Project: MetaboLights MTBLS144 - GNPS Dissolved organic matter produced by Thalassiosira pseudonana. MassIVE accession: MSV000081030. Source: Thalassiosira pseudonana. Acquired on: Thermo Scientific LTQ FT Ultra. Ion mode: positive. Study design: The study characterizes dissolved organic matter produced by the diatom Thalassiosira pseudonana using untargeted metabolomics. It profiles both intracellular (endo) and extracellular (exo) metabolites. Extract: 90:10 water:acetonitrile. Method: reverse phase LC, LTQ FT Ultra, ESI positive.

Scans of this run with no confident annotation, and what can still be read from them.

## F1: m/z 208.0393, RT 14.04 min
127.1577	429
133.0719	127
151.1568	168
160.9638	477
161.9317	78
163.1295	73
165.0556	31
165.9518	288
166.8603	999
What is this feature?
Reads as inorganic or metal-containing ion. A better scan would help confirm this. Confidence 0.78.

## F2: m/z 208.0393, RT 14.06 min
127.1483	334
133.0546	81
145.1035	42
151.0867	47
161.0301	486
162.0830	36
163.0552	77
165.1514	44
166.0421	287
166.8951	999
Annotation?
Reads as inorganic or metal-containing ion. A better scan would help confirm this. Confidence 0.78.

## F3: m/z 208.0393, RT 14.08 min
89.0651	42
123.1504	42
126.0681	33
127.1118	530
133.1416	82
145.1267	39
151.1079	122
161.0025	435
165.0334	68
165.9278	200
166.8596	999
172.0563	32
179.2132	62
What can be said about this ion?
Reads as inorganic or metal-containing ion. A better scan would help confirm this. Confidence 0.77.

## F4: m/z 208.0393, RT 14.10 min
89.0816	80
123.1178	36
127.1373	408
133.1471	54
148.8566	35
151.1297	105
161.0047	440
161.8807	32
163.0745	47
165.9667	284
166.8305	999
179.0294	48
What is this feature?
Reads as inorganic or metal-containing ion. A better scan would help confirm this. Confidence 0.78.

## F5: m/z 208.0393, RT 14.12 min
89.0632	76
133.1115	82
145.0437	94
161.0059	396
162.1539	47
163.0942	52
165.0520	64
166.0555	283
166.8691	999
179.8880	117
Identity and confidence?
Reads as inorganic or metal-containing ion. A better scan would help confirm this. Confidence 0.74.

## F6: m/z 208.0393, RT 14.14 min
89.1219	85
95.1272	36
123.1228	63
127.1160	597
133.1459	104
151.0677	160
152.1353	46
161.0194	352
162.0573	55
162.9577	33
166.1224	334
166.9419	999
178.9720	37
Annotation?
Reads as inorganic or metal-containing ion. A better scan would help confirm this. Confidence 0.78.

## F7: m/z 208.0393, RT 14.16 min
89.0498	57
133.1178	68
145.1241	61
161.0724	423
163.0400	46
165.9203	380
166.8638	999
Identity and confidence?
Reads as inorganic or metal-containing ion. A better scan would help confirm this. Confidence 0.73.

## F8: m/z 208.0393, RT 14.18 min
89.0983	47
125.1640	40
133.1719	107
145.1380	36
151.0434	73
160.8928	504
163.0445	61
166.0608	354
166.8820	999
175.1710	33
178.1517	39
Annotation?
Reads as inorganic or metal-containing ion. A better scan would help confirm this. Confidence 0.78.
